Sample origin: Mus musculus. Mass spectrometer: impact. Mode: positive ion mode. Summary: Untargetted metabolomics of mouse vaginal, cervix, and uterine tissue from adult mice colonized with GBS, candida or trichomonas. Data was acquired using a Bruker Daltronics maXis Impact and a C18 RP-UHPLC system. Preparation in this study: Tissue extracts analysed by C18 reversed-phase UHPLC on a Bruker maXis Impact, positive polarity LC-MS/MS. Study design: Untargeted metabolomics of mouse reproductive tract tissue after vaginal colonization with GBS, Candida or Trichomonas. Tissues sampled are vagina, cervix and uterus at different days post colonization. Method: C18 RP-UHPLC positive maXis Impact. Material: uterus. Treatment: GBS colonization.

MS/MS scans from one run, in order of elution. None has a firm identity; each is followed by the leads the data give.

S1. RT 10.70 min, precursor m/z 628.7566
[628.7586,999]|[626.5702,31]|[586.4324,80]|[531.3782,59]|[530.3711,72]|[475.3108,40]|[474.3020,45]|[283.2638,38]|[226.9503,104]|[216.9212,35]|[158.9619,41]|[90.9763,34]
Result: Reads as inorganic or metal-containing ion. This scan alone may not settle the call.

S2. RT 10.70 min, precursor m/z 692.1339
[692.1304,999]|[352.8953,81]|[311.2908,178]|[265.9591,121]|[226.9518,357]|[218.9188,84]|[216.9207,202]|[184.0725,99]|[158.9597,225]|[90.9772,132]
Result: Reads as inorganic or metal-containing ion.

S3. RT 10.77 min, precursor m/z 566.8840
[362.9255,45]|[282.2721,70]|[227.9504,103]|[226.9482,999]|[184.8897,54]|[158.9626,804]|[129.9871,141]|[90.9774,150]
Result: Reads as inorganic or metal-containing ion.

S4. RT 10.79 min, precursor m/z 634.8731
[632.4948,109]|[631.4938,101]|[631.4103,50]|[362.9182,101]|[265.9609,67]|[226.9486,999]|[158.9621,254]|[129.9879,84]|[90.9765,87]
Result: Reads as inorganic or metal-containing ion.

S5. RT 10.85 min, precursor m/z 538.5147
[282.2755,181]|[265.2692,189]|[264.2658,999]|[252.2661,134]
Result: Ion formula probably C34H68NO3+. This scan alone may not settle the call. Some main peaks are unassigned, so the spectrum may be mixed.

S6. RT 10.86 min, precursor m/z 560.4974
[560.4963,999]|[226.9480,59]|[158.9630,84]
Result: Reads as inorganic or metal-containing ion. This scan alone may not settle the call.

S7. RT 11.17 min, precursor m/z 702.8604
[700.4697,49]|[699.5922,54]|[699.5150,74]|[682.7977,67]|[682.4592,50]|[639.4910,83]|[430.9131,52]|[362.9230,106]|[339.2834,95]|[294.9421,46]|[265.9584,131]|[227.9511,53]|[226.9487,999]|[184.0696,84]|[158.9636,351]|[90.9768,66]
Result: Likely salt cluster ion: C7H14O21P2Na9+. This scan alone may not settle the call.

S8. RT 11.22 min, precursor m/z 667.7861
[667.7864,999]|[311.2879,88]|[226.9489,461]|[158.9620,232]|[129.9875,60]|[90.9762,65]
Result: Reads as inorganic or metal-containing ion.

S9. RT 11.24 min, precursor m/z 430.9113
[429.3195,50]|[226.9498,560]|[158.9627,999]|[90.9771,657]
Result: Reads as inorganic or metal-containing ion.

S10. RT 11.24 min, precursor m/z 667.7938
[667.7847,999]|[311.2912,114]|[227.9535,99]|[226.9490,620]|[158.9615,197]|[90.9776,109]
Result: Reads as inorganic or metal-containing ion.

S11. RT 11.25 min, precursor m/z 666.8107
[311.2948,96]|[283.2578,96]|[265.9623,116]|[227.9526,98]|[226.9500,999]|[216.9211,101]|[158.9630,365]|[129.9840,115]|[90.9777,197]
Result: Reads as inorganic or metal-containing ion.

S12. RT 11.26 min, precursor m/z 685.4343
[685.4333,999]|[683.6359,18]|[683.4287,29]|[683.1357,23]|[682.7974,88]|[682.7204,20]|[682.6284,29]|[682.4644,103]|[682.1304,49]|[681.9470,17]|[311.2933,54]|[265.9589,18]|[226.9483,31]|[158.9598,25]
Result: Composition C42H63NaO4P+; not identified further. This ion alone may not settle the call.

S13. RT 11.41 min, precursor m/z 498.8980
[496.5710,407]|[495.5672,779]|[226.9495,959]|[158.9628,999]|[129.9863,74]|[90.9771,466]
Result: Reads as inorganic or metal-containing ion.

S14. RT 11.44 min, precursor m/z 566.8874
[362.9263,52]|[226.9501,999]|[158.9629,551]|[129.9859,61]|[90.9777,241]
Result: Reads as inorganic or metal-containing ion.

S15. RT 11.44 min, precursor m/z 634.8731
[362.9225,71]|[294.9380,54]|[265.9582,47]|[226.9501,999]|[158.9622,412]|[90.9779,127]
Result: Reads as inorganic or metal-containing ion.

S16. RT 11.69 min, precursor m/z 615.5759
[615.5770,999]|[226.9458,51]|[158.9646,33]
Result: Reads as inorganic or metal-containing ion. This scan alone may not settle the call.

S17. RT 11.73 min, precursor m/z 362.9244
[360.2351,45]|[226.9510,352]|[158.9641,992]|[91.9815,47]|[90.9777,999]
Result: Reads as inorganic or metal-containing ion.

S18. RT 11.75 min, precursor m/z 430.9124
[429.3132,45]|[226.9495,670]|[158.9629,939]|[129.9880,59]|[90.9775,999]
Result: Reads as inorganic or metal-containing ion.

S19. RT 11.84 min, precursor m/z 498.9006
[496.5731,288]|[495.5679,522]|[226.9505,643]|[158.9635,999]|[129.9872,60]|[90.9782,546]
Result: Reads as inorganic or metal-containing ion.

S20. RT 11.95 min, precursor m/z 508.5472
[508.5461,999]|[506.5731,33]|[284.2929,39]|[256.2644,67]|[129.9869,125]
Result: Reads as inorganic or metal-containing ion.

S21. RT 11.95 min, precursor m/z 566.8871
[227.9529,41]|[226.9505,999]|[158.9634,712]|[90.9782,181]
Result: Reads as inorganic or metal-containing ion.

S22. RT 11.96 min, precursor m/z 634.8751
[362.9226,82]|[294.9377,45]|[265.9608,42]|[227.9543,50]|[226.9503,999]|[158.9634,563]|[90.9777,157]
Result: Reads as inorganic or metal-containing ion.

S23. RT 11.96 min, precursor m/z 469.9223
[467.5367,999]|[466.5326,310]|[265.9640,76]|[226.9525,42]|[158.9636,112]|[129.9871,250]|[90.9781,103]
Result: Reads as inorganic or metal-containing ion.

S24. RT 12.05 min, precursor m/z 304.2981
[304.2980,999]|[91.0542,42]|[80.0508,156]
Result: Composition C21H38N+; not identified further. This scan alone may not settle the call.

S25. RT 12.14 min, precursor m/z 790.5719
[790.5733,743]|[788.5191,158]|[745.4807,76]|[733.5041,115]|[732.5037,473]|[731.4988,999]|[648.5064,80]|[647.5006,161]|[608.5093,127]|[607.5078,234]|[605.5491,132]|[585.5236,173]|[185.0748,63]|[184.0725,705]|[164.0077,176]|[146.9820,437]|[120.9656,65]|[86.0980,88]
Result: Likely formula C44H82NO7P ([M+Na]+, ion C44H82NNaO7P+).
Annotated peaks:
790.5733: C44H82NNaO7P+ (precursor)
731.4988: C41H73NaO7P+ loss of C3H9N
608.5093: C35H72NNaO3P+
164.0077: C2H8NNaO4P+
146.9820: C2H5NaO4P+
